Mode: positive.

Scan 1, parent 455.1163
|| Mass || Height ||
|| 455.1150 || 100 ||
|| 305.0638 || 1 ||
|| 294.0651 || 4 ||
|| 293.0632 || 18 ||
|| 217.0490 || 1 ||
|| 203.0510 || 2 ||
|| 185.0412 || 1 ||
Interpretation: C18H24NaO12+; most likely C18H24O12 as [M+Na]+. No structure assigned. (p = 0.88). RT 0.9 min.
Chance of each structure for C18H24O12 [M+Na]+: Griselinoside, COC(=O)C1=COC(OC2OC(CO)C(O)C(O)C2O)C2C(C(=O)OC)CC(=O)C12 (21%) | Asperulosidic acid, CC(=O)OCC1=CC(O)C2C(C(=O)O)=COC(OC3OC(CO)C(O)C(O)C3O)C12 (6%) | none of these (73%)
Assigned peaks: m/z 185.0412 C6H10NaO5+ | m/z 203.0510 C6H12NaO6+ | m/z 217.0490 C12H9O4+ | m/z 293.0632 C14H13O7+ | m/z 305.0638 C15H13O7+ | m/z 455.1150 C18H24NaO12+ (precursor)

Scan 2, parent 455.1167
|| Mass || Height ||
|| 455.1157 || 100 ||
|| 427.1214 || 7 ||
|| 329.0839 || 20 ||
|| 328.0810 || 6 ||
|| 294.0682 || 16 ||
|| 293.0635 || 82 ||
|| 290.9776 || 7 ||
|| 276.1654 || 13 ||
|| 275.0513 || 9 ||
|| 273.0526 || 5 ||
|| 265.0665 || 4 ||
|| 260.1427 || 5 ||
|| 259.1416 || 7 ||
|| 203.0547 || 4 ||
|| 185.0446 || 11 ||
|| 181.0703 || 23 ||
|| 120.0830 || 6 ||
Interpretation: C18H24NaO12+; most likely C18H24O12 as [M+Na]+. No structure assigned. This scan alone may not settle the call. (p = 0.87). RT 0.8 min.
Chance of each structure for C18H24O12 [M+Na]+: Griselinoside, COC(=O)C1=COC(OC2OC(CO)C(O)C(O)C2O)C2C(C(=O)OC)CC(=O)C12 (17%) | Asperulosidic acid, CC(=O)OCC1=CC(O)C2C(C(=O)O)=COC(OC3OC(CO)C(O)C(O)C3O)C12 (5%) | none of these (78%)
Assigned peaks: m/z 181.0703 C6H13O6+ | m/z 203.0547 C8H11O6+ | m/z 275.0513 C12H12NaO6+ | m/z 293.0635 C14H13O7+ | m/z 455.1157 C18H24NaO12+ (precursor)

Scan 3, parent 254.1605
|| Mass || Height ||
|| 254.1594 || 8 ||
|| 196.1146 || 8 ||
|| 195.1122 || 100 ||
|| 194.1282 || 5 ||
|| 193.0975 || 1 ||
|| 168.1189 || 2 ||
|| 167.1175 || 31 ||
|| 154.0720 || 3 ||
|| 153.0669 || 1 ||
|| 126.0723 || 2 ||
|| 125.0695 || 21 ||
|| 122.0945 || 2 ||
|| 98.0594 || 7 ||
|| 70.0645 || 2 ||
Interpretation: [M+H]+ of C11H19N5O2; a weak lead is Verpacamide A, NC(N)=NCCCC1NC(=O)C2CCCN2C1=O or something close to it. Likely class: Carboxylic acids and derivatives. (p = 0.68). RT 0.5 min.
Chance of each structure for C11H19N5O2 [M+H]+: Verpacamide A, NC(N)=NCCCC1NC(=O)C2CCCN2C1=O (68%) | none of these (32%)
Assigned peaks: m/z 98.0594 C5H8NO+ | m/z 125.0695 C6H9N2O+ | m/z 167.1175 C9H15N2O+ | m/z 194.1282 C10H16N3O+ | m/z 195.1122 C10H15N2O2+ | m/z 254.1594 C11H20N5O2+ (precursor)

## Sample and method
Source given for the study: food metagenome
MS platform: maXis
Preparation in this study: Ethanol extraction of food; C18 reversed-phase UHPLC, Bruker maXis Impact QTOF, positive polarity LC-MS/MS.
Sample metadata: method: C18 RP-UHPLC, positive mode, maXis Impact; material: MILKY_WAY_Bar; extract: ethanol
Dataset: GFOP - Food - Plate23 candy complex
Tags: Global FoodOmics, GFOP, food, candy, complex foods, metabolome
